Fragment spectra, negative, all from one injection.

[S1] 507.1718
59.0138 218 C2H3O2-
60.9931 163 CHO3-
71.0139 120 C3H3O2-
88.9881 999 C2HO4-
101.0243 99 C4H5O3-
123.0090 134
124.0168 201 C6H4O3-•
125.0244 285 C6H5O3-
149.9959 225
168.0064 410 C7H4O5-•
175.0396 93 C10H7O3-
190.0270 227 C10H6O4-•
205.0508 192 C11H9O4-
361.1882 124 C17H29O8-
ID: Ion formula probably C21H31O14-. (p = 0.79). CE 27.5.

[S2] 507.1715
59.0137 417 C2H3O2-
61.9883 602
71.0139 672 C3H3O2-
85.0294 278 C4H5O2-
96.9697 290
101.0243 317 C4H5O3-
113.0245 370 C5H5O3-
123.0087 338
124.0166 564 C6H4O3-•
139.0403 515 C7H7O3-
161.0455 342 C6H9O5-
166.0507 373
301.0938 234 C13H17O8-
447.1515 999 C19H27O12-
ID: Ion formula probably C21H31O14-. (p = 0.83). CE 27.5.

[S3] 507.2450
59.0138 302 C2H3O2-
61.9883 999
71.0138 213 C3H3O2-
73.0295 58 C3H5O2-
83.0138 53 C4H3O2-
85.0296 112 C4H5O2-
88.9881 512 C2HO4-
89.0245 642 C3H5O3-
101.0245 113 C4H5O3-
113.0241 74 C5H5O3-
199.0758 51
361.1858 63
361.2242 68 C18H33O7-
507.2422 467 C23H39O12- precursor
ID: Ion formula probably C23H39O12-. (p = 0.50). CE 27.5.

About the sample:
Study organism: Arundina graminifolia
Mass spectrometer: Q Exactive
Data set: Reference metabolome of Arundina graminifolia, several tissues, redundant spectra removed
